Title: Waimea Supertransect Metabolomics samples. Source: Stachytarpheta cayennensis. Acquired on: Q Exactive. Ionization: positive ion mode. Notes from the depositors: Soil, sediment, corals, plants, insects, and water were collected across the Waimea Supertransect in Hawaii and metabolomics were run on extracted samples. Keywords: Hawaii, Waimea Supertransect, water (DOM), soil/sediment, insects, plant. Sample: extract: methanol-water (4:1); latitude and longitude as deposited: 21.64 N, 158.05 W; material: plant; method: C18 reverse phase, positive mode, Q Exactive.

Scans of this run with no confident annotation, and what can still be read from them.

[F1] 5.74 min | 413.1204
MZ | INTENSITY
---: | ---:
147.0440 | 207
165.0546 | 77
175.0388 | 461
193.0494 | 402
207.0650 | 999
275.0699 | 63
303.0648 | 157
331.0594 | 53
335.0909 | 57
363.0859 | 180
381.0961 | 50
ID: Best ion formula, uncertain: C22H21O8+. (p = 0.59).
Peak formulas, by exact mass: 147.0440 C9H7O2+; 165.0546 C9H9O3+; 175.0388 C10H7O3+; 193.0494 C10H9O4+; 207.0650 C11H11O4+; 275.0699 C18H11O3+ loss of C4H10O5; 303.0648 C19H11O4+ loss of C3H10O4; 335.0909 C20H15O5+ loss of C2H6O3; 363.0859 C21H15O6+ loss of CH6O2

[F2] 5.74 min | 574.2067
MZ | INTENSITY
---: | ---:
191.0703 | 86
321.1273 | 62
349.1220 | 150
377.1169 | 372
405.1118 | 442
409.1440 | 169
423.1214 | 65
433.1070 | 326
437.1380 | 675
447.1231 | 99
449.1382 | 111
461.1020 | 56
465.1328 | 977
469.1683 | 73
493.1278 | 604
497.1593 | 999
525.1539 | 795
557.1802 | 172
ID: Ion C32H32NO9+, likely [M+NH4]+ of C32H28O9; structure open. (p = 0.88).
Peak formulas, by exact mass: 191.0703 C11H11O3+; 321.1273 C24H17O+; 349.1220 C25H17O2+; 377.1169 C26H17O3+ loss of C6H15NO6; 409.1440 C27H21O4+ loss of C5H11NO5; 437.1380 C28H21O5+ loss of C4H11NO4; 447.1231 C29H19O5+ loss of C3H13NO4; 449.1382 C29H21O5+ loss of C3H11NO4; 461.1020 C29H17O6+ loss of C3H15NO3; 465.1328 C29H21O6+ loss of C3H11NO3; 493.1278 C30H21O7+ loss of C2H11NO2; 497.1593 C30H25O7+ loss of C2H7NO2; 525.1539 C31H25O8+ loss of CH7NO; 557.1802 C32H29O9+ loss of NH3

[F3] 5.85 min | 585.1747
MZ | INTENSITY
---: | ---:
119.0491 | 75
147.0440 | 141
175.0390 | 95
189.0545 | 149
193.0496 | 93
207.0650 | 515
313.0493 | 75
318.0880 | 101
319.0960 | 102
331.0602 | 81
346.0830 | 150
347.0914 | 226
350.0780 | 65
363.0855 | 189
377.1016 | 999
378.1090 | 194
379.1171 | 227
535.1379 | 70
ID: Best ion formula, uncertain: C33H29O10+. (p = 0.50).
Peak formulas, by exact mass: 119.0491 C8H7O+; 147.0440 C9H7O2+; 175.0390 C10H7O3+; 189.0545 C11H9O3+; 193.0496 C10H9O4+; 207.0650 C11H11O4+; 319.0960 C20H15O4+; 331.0602 C20H11O5+; 346.0830 C21H14O5+•; 347.0914 C21H15O5+; 377.1016 C22H17O6+; 379.1171 C22H19O6+; 535.1379 C32H23O8+ loss of CH6O2

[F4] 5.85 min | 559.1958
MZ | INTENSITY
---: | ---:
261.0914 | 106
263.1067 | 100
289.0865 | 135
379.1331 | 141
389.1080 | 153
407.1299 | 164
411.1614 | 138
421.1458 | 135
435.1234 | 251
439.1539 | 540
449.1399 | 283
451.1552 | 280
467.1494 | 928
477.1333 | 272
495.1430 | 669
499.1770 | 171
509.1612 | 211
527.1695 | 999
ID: Ion C32H31O9+, likely [M+H]+ of C32H30O9; structure open. (p = 0.81).
Peak formulas, by exact mass: 261.0914 C18H13O2+; 263.1067 C18H15O2+; 289.0865 C19H13O3+; 379.1331 C26H19O3+ loss of C6H12O6; 407.1299 C27H19O4+ loss of C5H12O5; 411.1614 C27H23O4+ loss of C5H8O5; 421.1458 C28H21O4+ loss of C4H10O5; 439.1539 C28H23O5+ loss of C4H8O4; 449.1399 C29H21O5+ loss of C3H10O4; 451.1552 C29H23O5+ loss of C3H8O4; 467.1494 C29H23O6+ loss of C3H8O3; 477.1333 C30H21O6+ loss of C2H10O3; 495.1430 C30H23O7+ loss of C2H8O2; 499.1770 C30H27O7+ loss of C2H4O2; 509.1612 C31H25O7+ loss of CH6O2; 527.1695 C31H27O8+ loss of CH4O

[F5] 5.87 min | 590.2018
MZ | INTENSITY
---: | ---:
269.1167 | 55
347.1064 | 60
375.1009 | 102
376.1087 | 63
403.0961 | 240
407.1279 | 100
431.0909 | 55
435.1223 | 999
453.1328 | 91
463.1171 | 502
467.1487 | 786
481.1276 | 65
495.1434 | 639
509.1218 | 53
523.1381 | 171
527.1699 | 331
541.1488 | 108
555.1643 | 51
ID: Ion C32H32NO10+, likely [M+NH4]+ of C32H28O10; structure open. (p = 0.92).
Peak formulas, by exact mass: 347.1064 C25H15O2+; 407.1279 C27H19O4+ loss of C5H13NO6; 453.1328 C28H21O6+ loss of C4H11NO4; 463.1171 C29H19O6+ loss of C3H13NO4; 467.1487 C29H23O6+ loss of C3H9NO4; 481.1276 C29H21O7+ loss of C3H11NO3; 495.1434 C30H23O7+ loss of C2H9NO3; 523.1381 C31H23O8+ loss of CH9NO2; 527.1699 C31H27O8+ loss of CH5NO2; 541.1488 C31H25O9+ loss of CH7NO; 555.1643 C32H27O9+ loss of H2O + NH3

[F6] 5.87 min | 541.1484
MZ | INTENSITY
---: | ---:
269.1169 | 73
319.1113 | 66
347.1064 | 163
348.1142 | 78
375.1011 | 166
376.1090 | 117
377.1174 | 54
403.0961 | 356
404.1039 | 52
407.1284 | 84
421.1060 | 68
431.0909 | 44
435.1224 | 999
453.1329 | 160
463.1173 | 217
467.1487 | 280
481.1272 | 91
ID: Best ion formula, uncertain: C31H25O9+. (p = 0.70).
Peak formulas, by exact mass: 269.1169 C17H17O3+; 319.1113 C24H15O+; 347.1064 C25H15O2+ loss of C6H10O7; 375.1011 C26H15O3+ loss of C5H10O6; 376.1090 C26H16O3+•; 377.1174 C26H17O3+ loss of C5H8O6; 403.0961 C27H15O4+ loss of C4H10O5; 407.1284 C27H19O4+ loss of C4H6O5; 431.0909 C28H15O5+ loss of C3H10O4; 435.1224 C28H19O5+ loss of C3H6O4; 453.1329 C28H21O6+ loss of C3H4O3; 463.1173 C29H19O6+ loss of C2H6O3; 467.1487 C29H23O6+ loss of C2H2O3

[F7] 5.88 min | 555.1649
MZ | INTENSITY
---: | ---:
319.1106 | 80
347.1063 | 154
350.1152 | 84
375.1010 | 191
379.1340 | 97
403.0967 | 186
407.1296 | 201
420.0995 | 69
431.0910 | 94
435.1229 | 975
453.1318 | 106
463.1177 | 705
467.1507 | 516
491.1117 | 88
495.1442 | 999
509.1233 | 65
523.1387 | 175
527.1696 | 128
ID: Best ion formula, uncertain: C32H27O9+. (p = 0.53).
Peak formulas, by exact mass: 347.1063 C25H15O2+; 375.1010 C26H15O3+ loss of C6H12O6; 379.1340 C26H19O3+ loss of C6H8O6; 403.0967 C27H15O4+ loss of C5H12O5; 407.1296 C27H19O4+ loss of C5H8O5; 435.1229 C28H19O5+ loss of C4H8O4; 463.1177 C29H19O6+ loss of C3H8O3; 467.1507 C29H23O6+ loss of C3H4O3; 491.1117 C30H19O7+ loss of C2H8O2; 495.1442 C30H23O7+ loss of C2H4O2; 509.1233 C30H21O8+ loss of C2H6O; 523.1387 C31H23O8+ loss of CH4O; 527.1696 C31H27O8+ loss of CO

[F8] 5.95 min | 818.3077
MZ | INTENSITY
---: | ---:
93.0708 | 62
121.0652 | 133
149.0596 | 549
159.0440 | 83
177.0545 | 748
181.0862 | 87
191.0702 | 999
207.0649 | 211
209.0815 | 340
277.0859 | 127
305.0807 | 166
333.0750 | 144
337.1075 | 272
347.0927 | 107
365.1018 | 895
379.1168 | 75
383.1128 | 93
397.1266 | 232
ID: Ion C36H52NO20+, likely [M+NH4]+ of C36H48O20; structure open. (p = 0.78).
Peak formulas, by exact mass: 93.0708 C7H9+; 121.0652 C8H9O+; 149.0596 C9H9O2+; 159.0440 C10H7O2+; 177.0545 C10H9O3+; 181.0862 C10H13O3+; 191.0702 C11H11O3+; 207.0649 C11H11O4+; 209.0815 C11H13O4+; 277.0859 C18H13O3+; 305.0807 C19H13O4+; 337.1075 C20H17O5+; 347.0927 C21H15O5+; 365.1018 C21H17O6+; 383.1128 C21H19O7+

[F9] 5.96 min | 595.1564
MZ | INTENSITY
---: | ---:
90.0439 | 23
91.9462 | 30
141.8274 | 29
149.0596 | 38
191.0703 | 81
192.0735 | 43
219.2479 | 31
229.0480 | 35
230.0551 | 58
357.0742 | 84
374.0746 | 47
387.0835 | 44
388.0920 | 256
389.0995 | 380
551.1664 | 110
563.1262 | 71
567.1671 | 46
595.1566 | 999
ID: Ion C32H28NaO10+, likely [M+Na]+ of C32H28O10; structure open. (p = 0.70).
Peak formulas, by exact mass: 149.0596 C9H9O2+; 191.0703 C11H11O3+; 229.0480 C11H10NaO4+; 230.0551 C11H11NaO4+•; 357.0742 C20H14NaO5+; 387.0835 C21H16NaO6+; 388.0920 C21H17NaO6+•; 389.0995 C21H18NaO6+; 595.1566 precursor

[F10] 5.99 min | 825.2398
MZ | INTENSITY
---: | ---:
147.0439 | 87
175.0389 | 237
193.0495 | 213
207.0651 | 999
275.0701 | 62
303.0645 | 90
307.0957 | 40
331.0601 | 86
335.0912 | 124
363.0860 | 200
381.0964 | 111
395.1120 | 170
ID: Best ion formula, uncertain: C44H41O16+. (p = 0.53).
Peak formulas, by exact mass: 147.0439 C9H7O2+; 175.0389 C10H7O3+; 193.0495 C10H9O4+; 207.0651 C11H11O4+; 275.0701 C18H11O3+; 331.0601 C20H11O5+; 335.0912 C20H15O5+; 363.0860 C21H15O6+; 381.0964 C21H17O7+; 395.1120 C22H19O7+

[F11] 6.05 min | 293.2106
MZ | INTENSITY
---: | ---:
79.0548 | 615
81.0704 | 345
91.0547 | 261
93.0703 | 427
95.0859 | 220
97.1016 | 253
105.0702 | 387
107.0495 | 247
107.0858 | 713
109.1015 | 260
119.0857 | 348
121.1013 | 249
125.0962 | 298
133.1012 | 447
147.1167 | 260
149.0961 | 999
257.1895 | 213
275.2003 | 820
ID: A weak lead: FA 18:4;O, C18H28O3, [M+H]+. (p = 0.54).
Peak formulas, by exact mass: 79.0548 C6H7+; 81.0704 C6H9+; 91.0547 C7H7+; 93.0703 C7H9+; 95.0859 C7H11+ loss of C11H18O3; 97.1016 C7H13+ loss of C11H16O3; 105.0702 C8H9+ loss of C10H20O3; 107.0495 C7H7O+ loss of C11H22O2; 107.0858 C8H11+ loss of C10H18O3; 109.1015 C8H13+ loss of C10H16O3; 119.0857 C9H11+ loss of C9H18O3; 121.1013 C9H13+ loss of C9H16O3; 125.0962 C8H13O+ loss of C10H16O2; 133.1012 C10H13+ loss of C8H16O3; 147.1167 C11H15+ loss of C7H14O3; 149.0961 C10H13O+ loss of C8H16O2; 275.2003 C18H27O2+ loss of H2O

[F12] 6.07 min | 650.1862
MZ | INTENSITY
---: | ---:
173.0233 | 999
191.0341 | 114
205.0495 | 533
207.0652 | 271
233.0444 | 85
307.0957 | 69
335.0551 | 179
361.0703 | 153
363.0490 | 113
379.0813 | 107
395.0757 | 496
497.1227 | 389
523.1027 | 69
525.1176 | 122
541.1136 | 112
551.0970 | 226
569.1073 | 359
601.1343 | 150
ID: Ion C33H32NO13+, likely [M+NH4]+ of C33H28O13; structure open. (p = 0.89).
Peak formulas, by exact mass: 191.0341 C10H7O4+; 205.0495 C11H9O4+; 207.0652 C11H11O4+; 233.0444 C12H9O5+; 335.0551 C19H11O6+; 361.0703 C21H13O6+; 379.0813 C21H15O7+; 395.0757 C21H15O8+; 497.1227 C29H21O8+ loss of C4H11NO5; 523.1027 C30H19O9+ loss of C3H13NO4; 525.1176 C30H21O9+ loss of C3H11NO4; 541.1136 C30H21O10+ loss of C3H11NO3; 551.0970 C31H19O10+ loss of C2H13NO3; 569.1073 C31H21O11+ loss of C2H11NO2; 601.1343 C32H25O12+ loss of CH7NO

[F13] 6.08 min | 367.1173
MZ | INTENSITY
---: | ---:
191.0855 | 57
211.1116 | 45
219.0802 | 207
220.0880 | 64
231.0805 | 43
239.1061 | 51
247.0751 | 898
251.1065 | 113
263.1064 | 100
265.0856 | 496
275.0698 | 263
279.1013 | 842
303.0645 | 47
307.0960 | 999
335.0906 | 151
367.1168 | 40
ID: Ion C21H19O6+, likely [M+H]+ of C21H18O6; structure open. (p = 0.74).
Peak formulas, by exact mass: 191.0855 C15H11+ loss of C6H8O6; 211.1116 C15H15O+ loss of C6H4O5; 219.0802 C16H11O+ loss of C5H8O5; 231.0805 C17H11O+ loss of C4H8O5; 247.0751 C17H11O2+ loss of C4H8O4; 251.1065 C17H15O2+ loss of C4H4O4; 263.1064 C18H15O2+ loss of C3H4O4; 265.0856 C17H13O3+ loss of C4H6O3; 279.1013 C18H15O3+ loss of C3H4O3; 307.0960 C19H15O4+ loss of C2H4O2; 367.1168 precursor

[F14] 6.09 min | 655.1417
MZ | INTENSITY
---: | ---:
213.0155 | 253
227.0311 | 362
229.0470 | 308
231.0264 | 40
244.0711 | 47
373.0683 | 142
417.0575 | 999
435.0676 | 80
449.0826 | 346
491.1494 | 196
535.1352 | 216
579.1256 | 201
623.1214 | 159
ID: Ion C33H28NaO13+, likely [M+Na]+ of C33H28O13; structure open. This ion alone may not settle the call. (p = 0.84).
Peak formulas, by exact mass: 213.0155 C10H6NaO4+; 227.0311 C11H8NaO4+; 229.0470 C11H10NaO4+; 231.0264 C10H8NaO5+; 373.0683 C20H14NaO6+; 417.0575 C21H14NaO8+; 579.1256 C31H24NaO10+ loss of C2H4O3

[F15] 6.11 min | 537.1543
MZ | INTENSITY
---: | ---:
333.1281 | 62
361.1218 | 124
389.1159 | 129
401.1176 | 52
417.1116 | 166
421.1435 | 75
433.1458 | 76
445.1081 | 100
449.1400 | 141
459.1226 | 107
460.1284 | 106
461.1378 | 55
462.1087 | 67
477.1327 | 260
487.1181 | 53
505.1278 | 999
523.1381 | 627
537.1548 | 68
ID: Best ion formula, uncertain: C32H25O8+. (p = 0.61).
Peak formulas, by exact mass: 333.1281 C25H17O+; 361.1218 C26H17O2+ loss of C6H8O6; 401.1176 C28H17O3+ loss of C4H8O5; 417.1116 C28H17O4+ loss of C4H8O4; 421.1435 C28H21O4+ loss of C4H4O4; 433.1458 C29H21O4+ loss of C3H4O4; 445.1081 C29H17O5+ loss of C3H8O3; 449.1400 C29H21O5+ loss of C3H4O3; 459.1226 C30H19O5+ loss of C2H6O3; 461.1378 C30H21O5+ loss of C2H4O3; 477.1327 C30H21O6+ loss of C2H4O2; 487.1181 C31H19O6+ loss of CH6O2; 505.1278 C31H21O7+ loss of CH4O; 523.1381 C31H23O8+ loss of CH2; 537.1548 precursor

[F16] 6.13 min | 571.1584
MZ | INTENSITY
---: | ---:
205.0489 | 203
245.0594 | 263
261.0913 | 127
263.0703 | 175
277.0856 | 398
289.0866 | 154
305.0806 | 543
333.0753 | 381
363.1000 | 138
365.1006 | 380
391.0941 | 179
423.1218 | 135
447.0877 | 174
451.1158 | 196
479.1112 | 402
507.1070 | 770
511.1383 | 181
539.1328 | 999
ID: Best ion formula, uncertain: C32H27O10+. A better scan would help confirm this. (p = 0.66).
Peak formulas, by exact mass: 245.0594 C17H9O2+; 261.0913 C18H13O2+; 263.0703 C17H11O3+; 277.0856 C18H13O3+; 289.0866 C19H13O3+; 305.0806 C19H13O4+; 333.0753 C20H13O5+; 507.1070 C30H19O8+ loss of C2H8O2; 511.1383 C30H23O8+ loss of C2H4O2; 539.1328 C31H23O9+ loss of CH4O

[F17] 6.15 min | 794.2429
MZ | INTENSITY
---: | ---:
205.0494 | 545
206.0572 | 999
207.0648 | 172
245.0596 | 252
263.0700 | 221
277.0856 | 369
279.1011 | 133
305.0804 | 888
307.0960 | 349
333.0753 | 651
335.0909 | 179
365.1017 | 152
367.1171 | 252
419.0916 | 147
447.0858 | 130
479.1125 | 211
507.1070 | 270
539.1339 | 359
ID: Best ion formula, uncertain: C43H40NO14+. (p = 0.56).
Peak formulas, by exact mass: 205.0494 C11H9O4+; 206.0572 C11H10O4+•; 207.0648 C11H11O4+; 245.0596 C17H9O2+; 263.0700 C17H11O3+; 277.0856 C18H13O3+; 279.1011 C18H15O3+; 305.0804 C19H13O4+; 307.0960 C19H15O4+; 333.0753 C20H13O5+; 335.0909 C20H15O5+; 365.1017 C21H17O6+; 367.1171 C21H19O6+; 419.0916 C27H15O5+; 447.0858 C28H15O6+; 479.1125 C29H19O7+; 507.1070 C30H19O8+; 539.1339 C31H23O9+

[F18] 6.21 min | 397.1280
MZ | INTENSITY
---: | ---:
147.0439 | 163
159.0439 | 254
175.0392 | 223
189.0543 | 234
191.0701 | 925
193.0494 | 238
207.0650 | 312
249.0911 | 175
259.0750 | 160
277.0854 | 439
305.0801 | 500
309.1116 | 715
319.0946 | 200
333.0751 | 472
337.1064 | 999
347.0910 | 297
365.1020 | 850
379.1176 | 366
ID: Composition C22H21O7+; not identified further. (p = 0.97).
Possible structures for C22H20O7 [M+H]+ (probability): Preussomerin YT2, COC1CCC23Oc4cccc5c4C(Oc4ccc(O)c1c42)(O3)C(OC)CC5=O: 0.12; COC(=O)C1=COC2OC3C(=Cc4ccc(C)c(OC)c4)C(=O)OC34C=CC1C24: 0.03; none of these: 0.85
Peak formulas, by exact mass: 147.0439 C9H7O2+; 159.0439 C10H7O2+; 175.0392 C10H7O3+; 189.0543 C11H9O3+; 191.0701 C11H11O3+; 193.0494 C10H9O4+; 207.0650 C11H11O4+ loss of C11H10O3; 249.0911 C17H13O2+ loss of C5H8O5; 259.0750 C18H11O2+ loss of C4H10O5; 347.0910 C21H15O5+ loss of CH6O2; 365.1020 C21H17O6+ loss of CH4O; 379.1176 C22H19O6+ loss of H2O

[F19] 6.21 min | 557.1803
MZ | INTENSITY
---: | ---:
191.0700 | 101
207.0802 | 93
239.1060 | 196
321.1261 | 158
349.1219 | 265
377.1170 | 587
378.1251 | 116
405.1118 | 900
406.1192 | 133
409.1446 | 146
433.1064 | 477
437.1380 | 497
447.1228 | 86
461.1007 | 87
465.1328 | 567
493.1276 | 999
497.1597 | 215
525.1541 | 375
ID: Ion C32H29O9+, likely [M+H]+ of C32H28O9; structure open. (p = 0.76).
Peak formulas, by exact mass: 191.0700 C11H11O3+; 207.0802 C15H11O+; 349.1219 C25H17O2+; 377.1170 C26H17O3+ loss of C6H12O6; 378.1251 C26H18O3+•; 405.1118 C27H17O4+ loss of C5H12O5; 409.1446 C27H21O4+ loss of C5H8O5; 437.1380 C28H21O5+ loss of C4H8O4; 447.1228 C29H19O5+ loss of C3H10O4; 465.1328 C29H21O6+ loss of C3H8O3; 493.1276 C30H21O7+ loss of C2H8O2; 497.1597 C30H25O7+ loss of C2H4O2; 525.1541 C31H25O8+ loss of CH4O

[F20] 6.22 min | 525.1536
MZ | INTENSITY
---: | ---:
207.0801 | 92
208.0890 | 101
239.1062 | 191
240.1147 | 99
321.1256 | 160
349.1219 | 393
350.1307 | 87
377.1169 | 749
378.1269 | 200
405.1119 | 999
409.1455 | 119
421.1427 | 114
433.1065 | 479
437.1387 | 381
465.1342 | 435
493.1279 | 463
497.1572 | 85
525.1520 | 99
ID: Mass differences fit CH4O to 493.1279, C2H4O2 to 465.1342, C6H8O6 to 349.1219. Formula candidates: C23H29N2O10S+, score 0.23.

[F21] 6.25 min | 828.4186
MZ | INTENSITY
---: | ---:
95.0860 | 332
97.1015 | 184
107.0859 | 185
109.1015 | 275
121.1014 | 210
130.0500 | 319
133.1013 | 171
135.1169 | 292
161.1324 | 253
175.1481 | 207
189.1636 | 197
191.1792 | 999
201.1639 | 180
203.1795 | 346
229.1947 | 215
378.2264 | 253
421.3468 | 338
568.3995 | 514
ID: Ion C41H66NO14S+, likely [M+H]+ of C41H65NO14S; structure open. (p = 0.78).
Peak formulas, by exact mass: 95.0860 C7H11+; 97.1015 C7H13+; 107.0859 C8H11+; 109.1015 C8H13+; 121.1014 C9H13+; 130.0500 C5H8NO3+; 133.1013 C10H13+; 135.1169 C10H15+; 161.1324 C12H17+; 175.1481 C13H19+; 189.1636 C14H21+; 191.1792 C14H23+; 201.1639 C15H21+; 203.1795 C15H23+; 229.1947 C17H25+; 378.2264 C25H32NS+; 421.3468 C30H45O+

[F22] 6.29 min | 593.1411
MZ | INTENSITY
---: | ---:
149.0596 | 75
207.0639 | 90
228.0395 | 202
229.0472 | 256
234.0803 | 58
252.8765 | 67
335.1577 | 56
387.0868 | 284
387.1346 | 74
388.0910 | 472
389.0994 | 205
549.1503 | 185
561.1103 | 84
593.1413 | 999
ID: Best ion formula, uncertain: C32H26NaO10+. This ion alone may not settle the call. (p = 0.74).
Peak formulas, by exact mass: 149.0596 C9H9O2+; 207.0639 C9H12NaO4+; 228.0395 C11H9NaO4+•; 229.0472 C11H10NaO4+; 387.0868 C23H15O6+; 389.0994 C21H18NaO6+; 593.1413 precursor

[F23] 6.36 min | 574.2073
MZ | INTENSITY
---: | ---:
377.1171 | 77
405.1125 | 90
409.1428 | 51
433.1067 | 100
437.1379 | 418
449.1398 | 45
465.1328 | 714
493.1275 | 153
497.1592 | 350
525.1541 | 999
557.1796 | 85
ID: Ion C32H32NO9+, likely [M+NH4]+ of C32H28O9; structure open. (p = 0.89).
Peak formulas, by exact mass: 377.1171 C26H17O3+ loss of C6H15NO6; 409.1428 C27H21O4+ loss of C5H11NO5; 437.1379 C28H21O5+ loss of C4H11NO4; 449.1398 C29H21O5+ loss of C3H11NO4; 465.1328 C29H21O6+ loss of C3H11NO3; 493.1275 C30H21O7+ loss of C2H11NO2; 497.1592 C30H25O7+ loss of C2H7NO2; 525.1541 C31H25O8+ loss of CH7NO; 557.1796 C32H29O9+ loss of NH3

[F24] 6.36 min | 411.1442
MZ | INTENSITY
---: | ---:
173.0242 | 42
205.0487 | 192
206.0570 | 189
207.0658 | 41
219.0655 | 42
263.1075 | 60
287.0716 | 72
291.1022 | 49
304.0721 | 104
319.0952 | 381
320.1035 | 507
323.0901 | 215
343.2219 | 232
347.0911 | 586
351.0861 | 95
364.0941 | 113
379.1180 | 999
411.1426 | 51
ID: Ion C23H23O7+, likely [M+H]+ of C23H22O7; structure open. (p = 0.82).
Peak formulas, by exact mass: 206.0570 C11H10O4+•; 207.0658 C11H11O4+; 219.0655 C12H11O4+ loss of C11H12O3; 263.1075 C18H15O2+ loss of C5H8O5; 291.1022 C19H15O3+ loss of C4H8O4; 347.0911 C21H15O5+ loss of C2H8O2; 351.0861 C20H15O6+ loss of C3H8O; 364.0941 C21H16O6+•; 379.1180 C22H19O6+ loss of CH4O; 411.1426 precursor

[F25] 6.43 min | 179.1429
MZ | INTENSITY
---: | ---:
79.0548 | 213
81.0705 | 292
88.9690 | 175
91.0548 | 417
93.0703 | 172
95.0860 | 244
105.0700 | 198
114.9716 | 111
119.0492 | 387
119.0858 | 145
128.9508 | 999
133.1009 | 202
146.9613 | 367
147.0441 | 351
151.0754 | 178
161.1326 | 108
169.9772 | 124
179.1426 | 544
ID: Composition C12H19O+; not identified further.
